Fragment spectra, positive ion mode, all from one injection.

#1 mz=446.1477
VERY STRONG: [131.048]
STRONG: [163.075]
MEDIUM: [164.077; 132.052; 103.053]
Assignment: Fragments with one fitting formula: 103.053 C8H7+. Tentative formulas, best first: C21H25N3O6P+, score 0.12. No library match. Eluted at 1.1 min.

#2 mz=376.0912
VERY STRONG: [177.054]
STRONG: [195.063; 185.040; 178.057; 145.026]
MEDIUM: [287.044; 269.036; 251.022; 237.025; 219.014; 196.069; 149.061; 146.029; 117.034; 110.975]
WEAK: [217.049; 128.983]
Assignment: No confident formula. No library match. Eluted at 2.9 min.

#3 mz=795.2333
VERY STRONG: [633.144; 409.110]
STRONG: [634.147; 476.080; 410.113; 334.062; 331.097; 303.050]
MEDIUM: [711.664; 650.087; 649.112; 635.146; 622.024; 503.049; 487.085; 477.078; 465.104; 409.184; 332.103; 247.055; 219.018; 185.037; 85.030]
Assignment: Ion formula probably C34H44NaO20+. A better scan would help confirm this. Eluted at 3.1 min.

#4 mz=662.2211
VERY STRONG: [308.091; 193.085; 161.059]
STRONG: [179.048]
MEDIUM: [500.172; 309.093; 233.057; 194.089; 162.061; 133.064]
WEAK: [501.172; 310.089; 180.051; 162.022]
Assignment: Fragments: 193.085 C11H13O3+, 161.059 C10H9O2+, 133.064 C9H9O+. Ion C27H40N3O14S+, likely [M+H]+ of C27H39N3O14S; structure open. Eluted at 3.2 min.
Chance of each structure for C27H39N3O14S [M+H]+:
- COc1cc(C=CCSCC(NC(=O)CCC(N)C(=O)O)C(=O)NCC(=O)O)cc(OC)c1OC1OC(CO)C(O)C(O)C1O (in silico), p=21%
- other, p=79%

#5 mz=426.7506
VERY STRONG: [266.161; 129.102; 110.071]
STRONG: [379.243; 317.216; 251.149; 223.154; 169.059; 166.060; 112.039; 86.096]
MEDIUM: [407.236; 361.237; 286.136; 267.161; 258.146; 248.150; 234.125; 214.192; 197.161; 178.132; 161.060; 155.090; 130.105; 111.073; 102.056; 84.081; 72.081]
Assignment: Fragments with one fitting formula: 112.039 C5H6NO2+, 86.096 C5H12N+, 84.081 C5H10N+. Possible markers: 86.096 (leucine or isoleucine immonium). No confident formula. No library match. Eluted at 3.5 min.

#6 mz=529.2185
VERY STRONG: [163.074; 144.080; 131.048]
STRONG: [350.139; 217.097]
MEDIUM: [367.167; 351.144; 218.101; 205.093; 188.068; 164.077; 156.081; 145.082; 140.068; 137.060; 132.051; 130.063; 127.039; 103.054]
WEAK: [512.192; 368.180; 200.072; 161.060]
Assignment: Fragments with one fitting formula: 156.081 C11H10N+, 144.080 C10H10N+, 103.054 C8H7+. Tentative formulas, best first: C27H33N2O9+, score 0.32. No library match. Eluted at 3.5 min.

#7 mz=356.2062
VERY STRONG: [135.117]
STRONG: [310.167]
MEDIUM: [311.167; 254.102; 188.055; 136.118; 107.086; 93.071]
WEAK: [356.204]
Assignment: Main product ions: 254.102 C12H16NO5+, 188.055 C7H10NO5+, 135.117 C10H15+, 93.071 C7H9+. Ion formula probably C18H30NO6+. Eluted at 4.0 min.

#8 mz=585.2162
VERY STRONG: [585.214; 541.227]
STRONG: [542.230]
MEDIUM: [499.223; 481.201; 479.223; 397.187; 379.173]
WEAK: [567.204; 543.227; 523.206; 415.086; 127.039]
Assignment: Precursor loses CO2 to 541.227. Composition C25H38NaO14+; not identified further. A better scan would help confirm this. Eluted at 4.6 min.

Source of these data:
Source given for the study: food metagenome
MS platform: maXis
Method: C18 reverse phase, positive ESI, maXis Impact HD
Material: food
Extract: ethanol-water
Project: GFOP - Food - Plate1-26;28
